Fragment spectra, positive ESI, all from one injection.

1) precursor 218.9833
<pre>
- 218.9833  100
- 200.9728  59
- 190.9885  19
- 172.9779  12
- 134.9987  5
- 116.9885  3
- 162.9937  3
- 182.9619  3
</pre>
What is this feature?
Likely inorganic or metal-containing ion. This scan alone may not settle the call. Confidence 0.78. Eluted at 0.5 min.

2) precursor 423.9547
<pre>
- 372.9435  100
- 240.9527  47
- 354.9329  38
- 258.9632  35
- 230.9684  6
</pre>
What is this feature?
Likely inorganic or metal-containing ion. Confidence 0.80. Eluted at 0.5 min.

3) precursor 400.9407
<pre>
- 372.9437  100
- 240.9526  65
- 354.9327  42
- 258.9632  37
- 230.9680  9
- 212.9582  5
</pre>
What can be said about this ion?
Likely inorganic or metal-containing ion. Confidence 0.80. Eluted at 0.5 min.

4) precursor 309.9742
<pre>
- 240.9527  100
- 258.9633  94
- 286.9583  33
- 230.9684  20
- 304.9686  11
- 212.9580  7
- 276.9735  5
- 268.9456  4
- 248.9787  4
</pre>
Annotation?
Likely inorganic or metal-containing ion. Confidence 0.80. Eluted at 0.5 min.

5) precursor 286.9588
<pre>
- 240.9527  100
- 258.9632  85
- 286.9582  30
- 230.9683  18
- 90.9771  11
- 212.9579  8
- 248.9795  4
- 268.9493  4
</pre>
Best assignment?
Likely inorganic or metal-containing ion. Confidence 0.80. Eluted at 0.5 min.

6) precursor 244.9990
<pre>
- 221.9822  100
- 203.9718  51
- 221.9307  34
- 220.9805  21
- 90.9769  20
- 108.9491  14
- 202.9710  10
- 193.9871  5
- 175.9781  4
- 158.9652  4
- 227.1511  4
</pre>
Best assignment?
Likely inorganic or metal-containing ion. Confidence 0.80. Eluted at 0.5 min.

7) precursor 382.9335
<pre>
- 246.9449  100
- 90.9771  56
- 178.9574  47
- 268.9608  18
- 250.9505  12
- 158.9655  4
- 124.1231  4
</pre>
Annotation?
Likely inorganic or metal-containing ion. Confidence 0.80. Eluted at 0.6 min.

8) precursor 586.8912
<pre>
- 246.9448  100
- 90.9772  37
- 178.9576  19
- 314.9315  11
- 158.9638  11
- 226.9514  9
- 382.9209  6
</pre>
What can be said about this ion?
Likely inorganic or metal-containing ion. Confidence 0.80. Eluted at 0.6 min.

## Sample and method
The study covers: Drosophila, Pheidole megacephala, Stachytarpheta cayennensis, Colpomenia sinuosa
Mass spectrometer: Q Exactive
Material: insect
Latitude and longitude as deposited: 21.64 N, 158.07 W
Extract: methanol-water (4:1)
Method: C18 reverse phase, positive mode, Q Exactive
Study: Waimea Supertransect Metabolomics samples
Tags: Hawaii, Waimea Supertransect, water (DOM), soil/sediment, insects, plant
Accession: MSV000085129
